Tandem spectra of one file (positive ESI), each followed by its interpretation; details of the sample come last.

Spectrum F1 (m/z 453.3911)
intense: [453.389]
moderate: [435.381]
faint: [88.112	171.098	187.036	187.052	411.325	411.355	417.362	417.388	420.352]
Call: Mass differences fit H2O to 435.381. Fragments with one fitting formula: 88.112 C5H14N+. No formula scored well. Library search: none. tR 5.5 min.

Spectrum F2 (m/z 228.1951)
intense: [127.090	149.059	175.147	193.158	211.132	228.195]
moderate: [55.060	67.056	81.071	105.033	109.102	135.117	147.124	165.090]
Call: Ion formula probably C13H26NO2+. This spectrum alone may not be enough to confirm it. tR 5.4 min.

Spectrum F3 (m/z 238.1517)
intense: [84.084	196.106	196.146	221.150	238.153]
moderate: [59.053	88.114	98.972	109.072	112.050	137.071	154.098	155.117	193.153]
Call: Mass differences fit C3H6 to 196.106. No formula scored well. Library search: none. tR 5.2 min.

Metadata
Species: Homo sapiens
Method: positive mode
Clinical group: control (non-SIDS death)
Material: postmortem serum
Data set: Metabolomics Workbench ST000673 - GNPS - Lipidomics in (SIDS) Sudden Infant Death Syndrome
